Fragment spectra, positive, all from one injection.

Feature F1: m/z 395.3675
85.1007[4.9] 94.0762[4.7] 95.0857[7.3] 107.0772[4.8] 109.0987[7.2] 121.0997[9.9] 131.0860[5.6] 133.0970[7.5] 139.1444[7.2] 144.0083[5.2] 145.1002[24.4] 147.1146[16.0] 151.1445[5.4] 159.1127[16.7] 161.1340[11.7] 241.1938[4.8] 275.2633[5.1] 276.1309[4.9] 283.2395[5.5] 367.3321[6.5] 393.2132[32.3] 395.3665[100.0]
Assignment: Ion formula C29H47+; adduct and structure open. This scan alone may not settle the call. Eluted at 558 s.

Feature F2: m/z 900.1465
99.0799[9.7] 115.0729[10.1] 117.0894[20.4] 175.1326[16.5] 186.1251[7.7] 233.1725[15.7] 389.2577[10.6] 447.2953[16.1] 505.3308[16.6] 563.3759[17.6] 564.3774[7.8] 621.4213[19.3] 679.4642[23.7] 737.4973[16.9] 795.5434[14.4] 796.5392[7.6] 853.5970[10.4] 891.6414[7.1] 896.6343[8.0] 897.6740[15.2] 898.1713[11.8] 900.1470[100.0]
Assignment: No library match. No formula scored well. By mass alone: 99.0799 C6H11O+. Eluted at 559 s.

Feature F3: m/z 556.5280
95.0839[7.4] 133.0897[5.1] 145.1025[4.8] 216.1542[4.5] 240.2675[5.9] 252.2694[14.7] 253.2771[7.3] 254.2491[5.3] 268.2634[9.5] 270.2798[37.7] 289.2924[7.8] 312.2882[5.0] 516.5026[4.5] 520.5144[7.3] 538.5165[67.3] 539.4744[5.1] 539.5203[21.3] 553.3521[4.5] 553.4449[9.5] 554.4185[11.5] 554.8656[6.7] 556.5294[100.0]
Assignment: Likely the lipid Cer 34:0;O3 (C34H69NO4, [M+H]+). Eluted at 559 s.

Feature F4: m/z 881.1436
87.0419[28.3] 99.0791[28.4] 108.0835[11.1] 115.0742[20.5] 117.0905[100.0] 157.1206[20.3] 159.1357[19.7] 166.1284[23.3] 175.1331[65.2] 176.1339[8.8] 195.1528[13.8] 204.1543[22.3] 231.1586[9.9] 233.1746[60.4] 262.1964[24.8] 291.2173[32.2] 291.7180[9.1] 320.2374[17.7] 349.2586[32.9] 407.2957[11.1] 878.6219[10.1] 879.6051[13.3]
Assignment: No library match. No formula scored well. By mass alone: 117.0905 C6H13O2+. Eluted at 560 s.

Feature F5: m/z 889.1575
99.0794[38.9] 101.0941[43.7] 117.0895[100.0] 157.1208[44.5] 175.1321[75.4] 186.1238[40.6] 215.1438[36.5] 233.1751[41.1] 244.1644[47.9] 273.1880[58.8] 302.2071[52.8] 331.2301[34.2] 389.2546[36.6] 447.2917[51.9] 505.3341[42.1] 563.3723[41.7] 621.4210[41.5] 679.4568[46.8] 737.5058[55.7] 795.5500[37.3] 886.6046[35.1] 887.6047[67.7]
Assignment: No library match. No formula scored well. Eluted at 560 s.

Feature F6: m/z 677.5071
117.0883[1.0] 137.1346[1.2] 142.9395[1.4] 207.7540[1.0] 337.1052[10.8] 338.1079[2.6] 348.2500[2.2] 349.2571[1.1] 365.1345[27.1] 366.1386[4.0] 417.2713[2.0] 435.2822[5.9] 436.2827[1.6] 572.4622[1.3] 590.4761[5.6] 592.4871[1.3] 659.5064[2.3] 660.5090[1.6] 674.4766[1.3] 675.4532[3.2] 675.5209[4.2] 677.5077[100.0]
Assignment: Ion formula probably C37H70N2NaO7+. Eluted at 562 s.

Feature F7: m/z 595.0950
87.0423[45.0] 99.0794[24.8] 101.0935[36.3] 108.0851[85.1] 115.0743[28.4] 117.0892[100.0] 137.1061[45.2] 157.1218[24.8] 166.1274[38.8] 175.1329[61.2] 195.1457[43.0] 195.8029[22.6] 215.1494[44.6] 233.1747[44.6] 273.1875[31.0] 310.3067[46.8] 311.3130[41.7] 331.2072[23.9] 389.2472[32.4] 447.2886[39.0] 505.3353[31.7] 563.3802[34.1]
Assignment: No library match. No formula scored well. By mass alone: 157.1218 C9H17O2+, 137.1061 C8H13N2+. Eluted at 564 s.

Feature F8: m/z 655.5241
87.0428[14.2] [C4H7O2+] 106.0498[14.0] [C3H8NO3+] 145.0600[14.6] [C5H9N2O3+] 145.1016[13.0] 245.1525[13.1] [C16H21O2+] 251.2353[17.3] [C17H31O+] 280.2626[20.9] [C18H34NO+] 308.2585[76.1] 309.2592[42.8] 326.2677[15.2] [C19H36NO3+] 330.2638[15.8] [C18H36NO4+] 337.1022[23.1] 337.2544[23.3] 338.1065[25.0] 355.2627[100.0] [C24H35O2+] 356.2683[15.4] 357.2711[20.4] [C19H37N2O4+] 373.2681[32.2] [C19H37N2O5+] 395.2888[15.0] [C22H39N2O4+] 635.5126[14.2] 637.5153[17.6] 655.5232[27.5]
Assignment: Ion C37H71N2O7+, likely [M+H]+ of C37H70N2O7; structure open. Estimated probability 0.94. Eluted at 564 s.
Chance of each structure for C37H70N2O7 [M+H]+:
CC(C)CCCCCCCCCCCC(=O)OC(CCCCCCCCCCCC(C)C)CC(=O)NCC(=O)NC(CO)C(=O)O, p=30%
NAGlySer 15:0/17:0, CCCCCCCCCCCCCCC(=O)OC(CCCCCCCC)CCCCCCCC(=O)NCC(=O)NC(CO)C(=O)O, p=14%
CCCC(C)CCCCCCCCCC(CC(=O)NCC(=O)NC(CO)C(=O)O)OC(=O)CCCCCCCCCCCC(C)C, p=5%
other, p=51%

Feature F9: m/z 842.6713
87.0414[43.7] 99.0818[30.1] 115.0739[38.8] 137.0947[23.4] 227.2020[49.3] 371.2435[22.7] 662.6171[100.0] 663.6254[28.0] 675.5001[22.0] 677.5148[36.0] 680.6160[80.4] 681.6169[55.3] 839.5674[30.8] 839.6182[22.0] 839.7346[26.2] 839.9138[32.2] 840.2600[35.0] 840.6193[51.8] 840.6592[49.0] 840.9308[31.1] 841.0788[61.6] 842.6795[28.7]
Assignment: Ion formula C48H92NO10+; adduct and structure open. This scan alone may not settle the call. Eluted at 566 s.

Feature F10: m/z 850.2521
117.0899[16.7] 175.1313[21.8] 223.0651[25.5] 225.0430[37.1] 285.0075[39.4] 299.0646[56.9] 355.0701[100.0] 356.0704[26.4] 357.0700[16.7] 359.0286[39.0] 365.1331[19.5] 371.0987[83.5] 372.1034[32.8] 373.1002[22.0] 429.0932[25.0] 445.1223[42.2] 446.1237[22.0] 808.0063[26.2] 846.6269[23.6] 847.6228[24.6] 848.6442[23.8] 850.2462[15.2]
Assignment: Likely siloxane background ion. Estimated probability 0.95. Eluted at 568 s.

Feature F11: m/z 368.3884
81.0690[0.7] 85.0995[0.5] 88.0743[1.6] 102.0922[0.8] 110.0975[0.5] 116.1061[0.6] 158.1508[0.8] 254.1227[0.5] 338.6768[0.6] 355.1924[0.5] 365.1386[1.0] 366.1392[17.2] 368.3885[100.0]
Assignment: Ion formula probably C24H50NO+. The call may need more than this one scan. Eluted at 568 s.

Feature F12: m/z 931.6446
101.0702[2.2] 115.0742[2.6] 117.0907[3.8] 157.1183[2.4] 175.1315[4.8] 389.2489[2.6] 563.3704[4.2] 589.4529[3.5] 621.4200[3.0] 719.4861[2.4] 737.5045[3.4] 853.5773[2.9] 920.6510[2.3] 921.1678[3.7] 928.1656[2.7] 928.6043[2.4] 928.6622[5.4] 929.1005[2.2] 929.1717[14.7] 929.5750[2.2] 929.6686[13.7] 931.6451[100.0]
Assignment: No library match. No formula scored well. By mass alone: 117.0907 C6H13O2+, 101.0702 C4H9N2O+. Eluted at 569 s.

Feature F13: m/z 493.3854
99.0781[1.4] 109.0989[1.6] 121.1000[2.5] [C9H13+] 123.0799[1.4] [C8H11O+] 155.1421[1.9] [C10H19O+] 193.0843[1.5] 209.0748[1.7] 252.0455[1.6] 254.2838[1.8] 269.1452[5.0] 270.1547[1.9] 303.1577[1.4] 310.3077[1.4] 353.1005[2.5] 381.2596[25.1] [C20H38NaO5+] 382.2711[3.5] 418.2769[1.5] 447.3918[1.5] 453.2871[1.4] 474.4716[2.0] 491.2281[1.6] 493.3856[100.0] [C28H54NaO5+ precursor]
Assignment: Ion C28H54NaO5+, likely [M+Na]+ of C28H54O5; structure open. This scan alone may not settle the call. Estimated probability 0.78. Eluted at 570 s.
Chance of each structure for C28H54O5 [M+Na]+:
2-ethylhexyl 6-[6-(2-ethylhexoxy)-6-oxohexoxy]hexanoate, CCCCC(CC)COC(=O)CCCCCOCCCCCC(=O)OCC(CC)CCCC, p=17%
other, p=83%

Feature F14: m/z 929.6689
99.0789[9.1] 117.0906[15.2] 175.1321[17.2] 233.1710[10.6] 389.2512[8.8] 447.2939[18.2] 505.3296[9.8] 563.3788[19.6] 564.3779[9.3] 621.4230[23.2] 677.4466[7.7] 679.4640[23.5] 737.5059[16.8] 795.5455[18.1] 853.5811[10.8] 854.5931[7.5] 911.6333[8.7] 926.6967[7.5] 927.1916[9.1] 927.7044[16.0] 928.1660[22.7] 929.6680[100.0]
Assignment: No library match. No formula scored well. By mass alone: 117.0906 C6H13O2+. Eluted at 571 s.

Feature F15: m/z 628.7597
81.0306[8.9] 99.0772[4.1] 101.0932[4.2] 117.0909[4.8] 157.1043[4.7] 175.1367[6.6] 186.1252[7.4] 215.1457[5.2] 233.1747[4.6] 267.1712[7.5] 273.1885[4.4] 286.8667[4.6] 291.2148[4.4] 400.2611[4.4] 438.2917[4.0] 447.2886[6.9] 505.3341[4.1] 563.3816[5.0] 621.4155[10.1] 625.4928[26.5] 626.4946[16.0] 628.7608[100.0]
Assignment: Likely inorganic or metal-containing ion. This scan alone may not settle the call. Estimated probability 0.75. Eluted at 571 s.

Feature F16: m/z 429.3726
85.0998[1.6] 121.0637[1.6] 136.0860[2.3] 137.0958[2.7] [C9H13O+] 149.0956[3.3] [C10H13O+] 163.1105[7.2] [C11H15O+] 164.0822[8.2] [C10H12O2+•] 165.0901[61.8] [C10H13O2+] 166.0936[6.6] 175.1094[1.9] 177.0905[5.7] [C11H13O2+] 191.1048[4.8] [C12H15O2+] 201.1282[1.7] 205.1218[7.7] [C13H17O2+] 219.1385[3.6] 247.1698[1.6] 275.1988[1.5] 289.2166[1.6] 303.2314[1.8] 411.3621[1.4] 427.3026[2.5] 429.3726[100.0] [C29H49O2+ precursor]
Assignment: Ion C29H49O2+, likely [M+H]+ of C29H48O2; structure open. Estimated probability 0.73. Eluted at 581 s.
Chance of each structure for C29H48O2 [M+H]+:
C=C(C)CCCC(C)CCCC(C)CCCC1(C)CCc2c(C)c(O)c(C)c(C)c2O1, p=30%
C=C(C)C(CCC(C)CCCC(C)C)CCC1(C)CCc2c(C)c(O)c(C)c(C)c2O1, p=3%
other, p=67%

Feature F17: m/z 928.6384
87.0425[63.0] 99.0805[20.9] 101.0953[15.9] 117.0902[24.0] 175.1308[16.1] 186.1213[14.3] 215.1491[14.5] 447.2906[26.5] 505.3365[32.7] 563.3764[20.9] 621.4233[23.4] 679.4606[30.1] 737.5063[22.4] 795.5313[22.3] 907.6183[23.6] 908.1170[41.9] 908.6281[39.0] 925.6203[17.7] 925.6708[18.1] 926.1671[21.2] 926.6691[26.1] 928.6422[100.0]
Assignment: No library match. No formula scored well. Neutral losses: HF to 908.6281. By mass alone: 99.0805 C6H11O+. Eluted at 581 s.

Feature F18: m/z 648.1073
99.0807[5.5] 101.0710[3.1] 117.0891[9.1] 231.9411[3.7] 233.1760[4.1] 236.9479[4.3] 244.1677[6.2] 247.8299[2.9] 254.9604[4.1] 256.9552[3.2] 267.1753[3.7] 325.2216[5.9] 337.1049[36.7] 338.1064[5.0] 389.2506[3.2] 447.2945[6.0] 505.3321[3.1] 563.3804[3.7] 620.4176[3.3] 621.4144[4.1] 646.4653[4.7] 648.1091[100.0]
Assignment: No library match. No formula scored well. By mass alone: 101.0710 C4H9N2O+, 99.0807 C6H11O+. Eluted at 584 s.

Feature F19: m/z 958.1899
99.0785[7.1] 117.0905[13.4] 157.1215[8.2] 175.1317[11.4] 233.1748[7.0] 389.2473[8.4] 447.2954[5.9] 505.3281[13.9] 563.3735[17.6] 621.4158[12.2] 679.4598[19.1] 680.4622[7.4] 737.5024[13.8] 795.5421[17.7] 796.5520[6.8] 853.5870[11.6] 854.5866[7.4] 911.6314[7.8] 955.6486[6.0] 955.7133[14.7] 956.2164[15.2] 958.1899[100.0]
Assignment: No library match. No formula scored well. By mass alone: 157.1215 C9H17O2+, 117.0905 C6H13O2+. Eluted at 585 s.

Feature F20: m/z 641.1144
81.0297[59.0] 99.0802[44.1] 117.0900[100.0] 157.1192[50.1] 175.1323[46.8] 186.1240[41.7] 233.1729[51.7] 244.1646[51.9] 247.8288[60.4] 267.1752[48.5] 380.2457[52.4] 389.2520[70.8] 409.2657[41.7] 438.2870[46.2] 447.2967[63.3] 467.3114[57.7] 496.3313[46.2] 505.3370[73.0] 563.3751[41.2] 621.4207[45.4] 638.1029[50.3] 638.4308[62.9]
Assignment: Ion formula probably C30H25O16+. This scan alone may not settle the call. Some main peaks are unassigned, so the spectrum may be mixed. Eluted at 586 s.

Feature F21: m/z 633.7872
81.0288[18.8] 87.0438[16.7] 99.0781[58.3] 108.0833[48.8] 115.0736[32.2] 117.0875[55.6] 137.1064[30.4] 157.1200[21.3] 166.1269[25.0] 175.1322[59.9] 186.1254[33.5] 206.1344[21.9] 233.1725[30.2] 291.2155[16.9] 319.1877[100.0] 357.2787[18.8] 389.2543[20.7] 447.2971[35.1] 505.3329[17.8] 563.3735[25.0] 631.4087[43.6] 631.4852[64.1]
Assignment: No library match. No formula scored well. By mass alone: 137.1064 C8H13N2+, 87.0438 C4H7O2+. Eluted at 586 s.

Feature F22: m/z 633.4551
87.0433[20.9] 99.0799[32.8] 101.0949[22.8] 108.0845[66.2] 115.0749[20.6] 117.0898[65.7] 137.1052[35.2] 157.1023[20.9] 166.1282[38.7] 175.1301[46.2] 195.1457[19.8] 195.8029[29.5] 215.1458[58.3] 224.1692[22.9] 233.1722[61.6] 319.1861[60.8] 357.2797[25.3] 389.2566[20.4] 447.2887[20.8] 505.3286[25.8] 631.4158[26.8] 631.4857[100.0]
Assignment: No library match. No formula scored well. By mass alone: 115.0749 C6H11O2+, 99.0799 C6H11O+, 87.0433 C4H7O2+. Eluted at 587 s.

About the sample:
Sample origin: Homo sapiens
Acquired on: maXis
Study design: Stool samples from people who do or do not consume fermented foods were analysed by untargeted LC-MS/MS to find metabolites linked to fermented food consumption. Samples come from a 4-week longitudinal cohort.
Material: feces
Study: Danone fermentation study
Keywords: fecal, fermentation, fermented foods
MassIVE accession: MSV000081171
